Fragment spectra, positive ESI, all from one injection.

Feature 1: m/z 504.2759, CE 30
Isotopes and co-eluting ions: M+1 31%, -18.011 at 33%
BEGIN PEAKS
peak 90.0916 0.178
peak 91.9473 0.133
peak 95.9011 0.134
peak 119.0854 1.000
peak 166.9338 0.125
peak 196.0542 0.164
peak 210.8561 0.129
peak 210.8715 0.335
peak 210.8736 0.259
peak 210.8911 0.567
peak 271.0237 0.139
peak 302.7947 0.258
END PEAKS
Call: No confident formula. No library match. Retention time: 1.1 min.

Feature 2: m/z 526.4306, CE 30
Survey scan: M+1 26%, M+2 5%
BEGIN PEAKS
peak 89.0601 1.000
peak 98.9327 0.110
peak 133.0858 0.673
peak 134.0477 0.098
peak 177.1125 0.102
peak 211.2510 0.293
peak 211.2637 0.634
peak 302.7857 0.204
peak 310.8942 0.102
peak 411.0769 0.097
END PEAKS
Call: Tentative composition C27H60NO8+. (p = 0.55). Retention time: 1.0 min.

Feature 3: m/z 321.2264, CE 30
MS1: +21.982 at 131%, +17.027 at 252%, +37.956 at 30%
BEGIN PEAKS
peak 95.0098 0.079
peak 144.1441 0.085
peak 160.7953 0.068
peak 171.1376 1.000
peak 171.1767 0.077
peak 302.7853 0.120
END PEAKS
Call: Tentative composition C16H33O6+. (p = 0.52). Retention time: 1.1 min.
Chance of each structure for C16H32O6 [M+H]+: 2-[2-[2-(2-hydroxyethoxy)ethoxy]ethoxy]ethyl octanoate, CCCCCCCC(=O)OCCOCCOCCOCCO (0.22); something else (0.78)
Fragment ions: 171.1376 C10H19O2+

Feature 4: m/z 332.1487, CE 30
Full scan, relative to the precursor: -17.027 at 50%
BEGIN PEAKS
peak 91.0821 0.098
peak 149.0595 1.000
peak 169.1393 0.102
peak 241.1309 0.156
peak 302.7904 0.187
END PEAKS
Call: Tentative composition C18H22NO5+. (p = 0.89). Retention time: 1.1 min.
Fragment ions: 241.1309 C12H19NO4+•; 149.0595 C9H9O2+

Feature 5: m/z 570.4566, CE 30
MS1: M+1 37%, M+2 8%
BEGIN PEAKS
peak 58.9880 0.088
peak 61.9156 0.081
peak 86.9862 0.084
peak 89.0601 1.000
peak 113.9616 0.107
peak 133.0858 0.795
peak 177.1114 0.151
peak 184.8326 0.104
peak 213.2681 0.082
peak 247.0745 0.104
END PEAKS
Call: Likely formula C29H60O9 ([M+NH4]+, ion C29H64NO9+). Likely class: Organooxygen compounds. This scan alone may not settle the call. (p = 0.86). Retention time: 1.0 min.
Chance of each structure for C29H60O9 [M+NH4]+: CCCCCCCCCCCCCOCCOCCOCCOCCOCCOCCOCCOCCO (0.29); CC(C)CCCCCCCCCCOCCOCCOCCOCCOCCOCCOCCOCCO (0.04); CCCCCCCCCCCCOCC(C)OCCOCCOCCOCCOCCOCCOCCO (0.03); something else (0.64)
Fragment ions: 133.0858 C6H13O3+; 89.0601 C4H9O2+

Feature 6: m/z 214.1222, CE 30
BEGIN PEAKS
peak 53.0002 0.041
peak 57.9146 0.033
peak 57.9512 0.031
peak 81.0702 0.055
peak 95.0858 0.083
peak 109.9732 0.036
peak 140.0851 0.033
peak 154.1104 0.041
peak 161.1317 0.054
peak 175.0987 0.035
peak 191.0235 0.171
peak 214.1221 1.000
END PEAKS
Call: No confident formula. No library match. The spectrum may be mixed. Retention time: 1.0 min.

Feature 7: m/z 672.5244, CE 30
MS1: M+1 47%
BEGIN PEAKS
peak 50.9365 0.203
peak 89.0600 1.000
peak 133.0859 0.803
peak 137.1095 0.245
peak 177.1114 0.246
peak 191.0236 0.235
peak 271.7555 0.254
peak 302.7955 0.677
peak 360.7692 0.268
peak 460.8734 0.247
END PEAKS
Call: Tentative composition C34H74NO11+. Much of the strong signal is not assigned to this ion. Retention time: 1.1 min.

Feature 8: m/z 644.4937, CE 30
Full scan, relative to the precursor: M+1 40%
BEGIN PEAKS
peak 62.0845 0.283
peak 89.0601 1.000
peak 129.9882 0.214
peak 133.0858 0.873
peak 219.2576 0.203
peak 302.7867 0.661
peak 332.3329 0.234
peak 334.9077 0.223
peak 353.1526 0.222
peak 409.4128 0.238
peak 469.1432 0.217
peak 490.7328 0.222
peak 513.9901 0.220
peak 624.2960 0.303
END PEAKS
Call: Likely formula C32H66O11 ([M+NH4]+, ion C32H70NO11+). Retention time: 1.1 min.

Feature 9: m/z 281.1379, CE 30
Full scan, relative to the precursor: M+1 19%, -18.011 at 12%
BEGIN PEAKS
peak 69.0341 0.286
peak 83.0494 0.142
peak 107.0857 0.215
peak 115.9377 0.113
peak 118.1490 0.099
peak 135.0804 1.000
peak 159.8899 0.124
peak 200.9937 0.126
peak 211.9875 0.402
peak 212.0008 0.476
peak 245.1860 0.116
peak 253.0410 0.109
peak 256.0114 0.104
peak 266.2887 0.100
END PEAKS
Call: Tentative composition C15H21O5+. (p = 0.55). Retention time: 1.1 min.
Chance of each structure for C15H20O5 [M+H]+: C=C(C)C(=O)OC1C2CC3C(COC31)C2COC(C)=O (0.10); something else (0.90)
Fragment ions: 135.0804 C9H11O+; 107.0857 C8H11+; 83.0494 C5H7O+; 69.0341 C4H5O+

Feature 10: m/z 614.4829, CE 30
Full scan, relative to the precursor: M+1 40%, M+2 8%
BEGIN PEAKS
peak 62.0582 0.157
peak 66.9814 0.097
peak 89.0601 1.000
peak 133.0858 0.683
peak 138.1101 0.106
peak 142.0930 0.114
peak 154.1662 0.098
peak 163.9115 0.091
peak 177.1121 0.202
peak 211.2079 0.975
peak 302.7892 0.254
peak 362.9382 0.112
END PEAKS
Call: Tentative composition C31H68NO10+. (p = 0.62). Retention time: 1.0 min.
Chance of each structure for C31H64O10 [M+NH4]+: CCCCCCCCCCCCCOCCOCCOCCOCCOCCOCCOCCOCCOCCO (0.21); something else (0.79)
Fragment ions: 177.1121 C8H17O4+; 133.0858 C6H13O3+; 89.0601 C4H9O2+

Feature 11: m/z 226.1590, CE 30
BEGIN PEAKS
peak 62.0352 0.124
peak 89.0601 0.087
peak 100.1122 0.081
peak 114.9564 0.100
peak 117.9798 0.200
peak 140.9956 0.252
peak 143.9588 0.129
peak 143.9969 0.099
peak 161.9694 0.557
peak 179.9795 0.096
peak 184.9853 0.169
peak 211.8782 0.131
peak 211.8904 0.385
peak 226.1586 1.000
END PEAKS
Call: Likely inorganic or metal-containing ion. This scan alone may not settle the call. (p = 0.78) The spectrum may be mixed. Retention time: 1.1 min.

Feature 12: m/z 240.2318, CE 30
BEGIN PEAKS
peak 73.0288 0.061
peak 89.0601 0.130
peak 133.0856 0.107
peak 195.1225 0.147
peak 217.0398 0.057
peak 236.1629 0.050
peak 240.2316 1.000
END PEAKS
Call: Tentative composition C15H30NO+. The call may need more than this one scan. The spectrum may be mixed. Retention time: 1.2 min.

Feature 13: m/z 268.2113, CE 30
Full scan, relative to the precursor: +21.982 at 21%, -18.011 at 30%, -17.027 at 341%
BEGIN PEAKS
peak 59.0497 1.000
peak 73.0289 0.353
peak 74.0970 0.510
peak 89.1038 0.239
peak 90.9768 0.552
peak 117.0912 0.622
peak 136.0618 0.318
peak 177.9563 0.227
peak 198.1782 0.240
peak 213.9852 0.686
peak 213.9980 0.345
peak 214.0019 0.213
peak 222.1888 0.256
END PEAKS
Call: No confident formula. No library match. Retention time: 1.0 min.

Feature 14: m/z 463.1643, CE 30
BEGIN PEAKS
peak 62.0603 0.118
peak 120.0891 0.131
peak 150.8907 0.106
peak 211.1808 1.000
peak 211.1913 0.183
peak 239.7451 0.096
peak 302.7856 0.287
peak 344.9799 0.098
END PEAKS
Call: Candidate ion formulas, none certain: C29H23N2O4+ (37% of fragment height). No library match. Retention time: 1.2 min.

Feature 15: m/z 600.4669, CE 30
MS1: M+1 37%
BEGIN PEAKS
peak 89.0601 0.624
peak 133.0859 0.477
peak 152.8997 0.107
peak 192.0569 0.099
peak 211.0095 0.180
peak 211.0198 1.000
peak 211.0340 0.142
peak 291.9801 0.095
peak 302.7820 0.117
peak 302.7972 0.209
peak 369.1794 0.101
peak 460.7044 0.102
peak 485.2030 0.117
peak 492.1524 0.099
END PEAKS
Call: Ion formula C30H66NO10+; adduct and structure open. Retention time: 1.1 min.

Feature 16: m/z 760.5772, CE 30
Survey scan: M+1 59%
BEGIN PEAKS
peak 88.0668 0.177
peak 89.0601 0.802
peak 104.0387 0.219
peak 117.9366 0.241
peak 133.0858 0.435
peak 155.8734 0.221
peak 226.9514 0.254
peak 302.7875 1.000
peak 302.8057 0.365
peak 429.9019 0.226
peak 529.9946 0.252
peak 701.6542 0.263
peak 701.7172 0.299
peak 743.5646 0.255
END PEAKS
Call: No confident formula. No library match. Retention time: 1.0 min.

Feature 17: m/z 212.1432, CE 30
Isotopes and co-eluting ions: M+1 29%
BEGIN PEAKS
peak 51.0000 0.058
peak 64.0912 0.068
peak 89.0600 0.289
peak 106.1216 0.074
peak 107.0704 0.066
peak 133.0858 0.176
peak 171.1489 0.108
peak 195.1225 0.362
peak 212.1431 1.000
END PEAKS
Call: No confident formula. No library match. Retention time: 1.2 min.

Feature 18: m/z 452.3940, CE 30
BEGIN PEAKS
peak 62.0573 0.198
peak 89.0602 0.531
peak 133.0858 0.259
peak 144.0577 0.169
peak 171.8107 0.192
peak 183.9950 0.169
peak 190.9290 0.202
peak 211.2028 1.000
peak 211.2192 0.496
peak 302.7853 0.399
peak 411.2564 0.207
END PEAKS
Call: No confident formula. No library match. Retention time: 1.1 min.

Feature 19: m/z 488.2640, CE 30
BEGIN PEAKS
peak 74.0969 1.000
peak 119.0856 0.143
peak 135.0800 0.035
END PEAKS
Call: Candidate ion formulas, none certain: C27H38NO7+ (53% of fragment height). Under C27H38NO7+: fragments: 119.0856 C9H11+, 74.0969 C4H12N+. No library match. The spectrum may be mixed. Retention time: 1.1 min.

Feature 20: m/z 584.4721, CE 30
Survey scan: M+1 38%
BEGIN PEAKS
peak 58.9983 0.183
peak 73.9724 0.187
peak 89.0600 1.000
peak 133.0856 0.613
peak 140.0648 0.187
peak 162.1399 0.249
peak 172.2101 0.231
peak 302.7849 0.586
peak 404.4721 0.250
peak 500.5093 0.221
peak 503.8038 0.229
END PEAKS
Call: Tentative composition C30H66NO9+. Much of the strong signal is not assigned to this ion. Retention time: 1.1 min.

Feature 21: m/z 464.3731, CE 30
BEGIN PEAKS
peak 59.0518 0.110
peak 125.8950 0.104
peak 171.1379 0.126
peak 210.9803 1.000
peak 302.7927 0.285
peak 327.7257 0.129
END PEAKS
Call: Tentative composition C28H50NO4+. Much of the strong signal is not assigned to this ion. The spectrum may be mixed. Retention time: 1.1 min.

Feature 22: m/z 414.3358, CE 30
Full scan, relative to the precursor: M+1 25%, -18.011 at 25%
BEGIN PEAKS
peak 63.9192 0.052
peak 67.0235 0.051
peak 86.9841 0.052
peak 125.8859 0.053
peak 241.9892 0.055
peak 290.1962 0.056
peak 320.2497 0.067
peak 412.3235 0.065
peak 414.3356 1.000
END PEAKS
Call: Tentative composition C27H44NO2+. Retention time: 1.0 min.

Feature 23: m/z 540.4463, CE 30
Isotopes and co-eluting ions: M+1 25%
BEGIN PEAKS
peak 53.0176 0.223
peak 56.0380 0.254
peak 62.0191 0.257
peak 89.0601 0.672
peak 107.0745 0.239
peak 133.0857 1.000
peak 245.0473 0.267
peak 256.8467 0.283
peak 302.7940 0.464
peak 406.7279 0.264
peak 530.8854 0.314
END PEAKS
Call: Tentative composition C28H62NO8+. Much of the strong signal is not assigned to this ion. Retention time: 1.1 min.

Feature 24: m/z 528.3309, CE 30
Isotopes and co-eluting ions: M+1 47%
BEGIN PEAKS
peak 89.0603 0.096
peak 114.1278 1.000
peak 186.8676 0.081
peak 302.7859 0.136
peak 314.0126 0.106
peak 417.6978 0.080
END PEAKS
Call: Candidate ion formulas, none certain: C31H46NO6+ (51% of fragment height). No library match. Retention time: 1.1 min.

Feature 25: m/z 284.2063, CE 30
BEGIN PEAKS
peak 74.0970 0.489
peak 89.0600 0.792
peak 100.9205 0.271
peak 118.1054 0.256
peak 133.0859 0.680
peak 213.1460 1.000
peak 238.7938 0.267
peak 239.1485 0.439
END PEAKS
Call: Tentative composition C12H30NO6+. The call may need more than this one scan. (p = 0.65) The spectrum may be mixed. Retention time: 1.0 min.
Fragment ions: 239.1485 C10H23O6+ loss of C2H7N; 133.0859 C6H13O3+; 89.0600 C4H9O2+

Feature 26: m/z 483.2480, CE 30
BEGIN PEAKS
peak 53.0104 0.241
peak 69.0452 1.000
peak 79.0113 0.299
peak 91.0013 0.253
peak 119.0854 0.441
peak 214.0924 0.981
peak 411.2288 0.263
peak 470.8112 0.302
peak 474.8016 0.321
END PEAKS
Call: No confident formula. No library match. Retention time: 1.1 min.

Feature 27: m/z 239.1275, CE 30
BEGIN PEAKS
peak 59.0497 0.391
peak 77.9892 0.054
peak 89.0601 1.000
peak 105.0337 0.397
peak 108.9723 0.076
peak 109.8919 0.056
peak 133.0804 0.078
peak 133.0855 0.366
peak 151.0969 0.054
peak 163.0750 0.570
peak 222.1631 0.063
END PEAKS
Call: Likely formula C13H18O4 ([M+H]+, ion C13H19O4+). (p = 0.89) The spectrum may be mixed. Retention time: 1.0 min.
Chance of each structure for C13H18O4 [M+H]+: 2-[2-(2-methoxyethoxy)ethoxy]-1-phenylethanone, COCCOCCOCC(=O)c1ccccc1 (0.14); 1-(2-hydroxypropoxy)propan-2-yl benzoate, CC(O)COCC(C)OC(=O)c1ccccc1 (0.09); something else (0.77)
Fragment ions: 163.0750 C10H11O2+ loss of C3H8O2; 151.0969 C6H15O4+ loss of C7H4; 133.0855 C6H13O3+; 105.0337 C7H5O+; 89.0601 C4H9O2+; 59.0497 C3H7O+

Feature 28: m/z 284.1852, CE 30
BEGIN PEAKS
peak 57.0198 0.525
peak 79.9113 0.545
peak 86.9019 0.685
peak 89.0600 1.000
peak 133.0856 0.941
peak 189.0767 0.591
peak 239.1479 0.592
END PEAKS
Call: Tentative composition C15H26NO4+. The spectrum may be mixed. Retention time: 1.0 min.

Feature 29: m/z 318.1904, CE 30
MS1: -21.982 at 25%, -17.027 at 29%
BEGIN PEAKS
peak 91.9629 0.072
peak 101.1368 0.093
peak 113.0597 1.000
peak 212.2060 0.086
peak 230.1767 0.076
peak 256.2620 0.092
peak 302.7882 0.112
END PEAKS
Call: Candidate ion formulas, none certain: C15H28NO6+ (36% of fragment height). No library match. Retention time: 1.1 min.

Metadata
Mass spectrometer: Thermo Q Exactive HF-X Orbitrap
Study design: Hep3B liver cells expressing wild type or I148M mutant PNPLA3 were grown with or without oleic acid to study effects on the cellular lipidome. The design crosses genotype with oleic acid supplementation, with three biological replicates and technical injections each.
Sample: method: data-dependent MS2, positive mode; run type: pooled QC; chromatography: Reversed phase; Thermo Accucore C30 (150 x 2.1mm,2.6um); material: Hep3B Cells
Data set: Hep3B PNPLA3 wild type and PNPLA3(I148M) lipidomics
Accession: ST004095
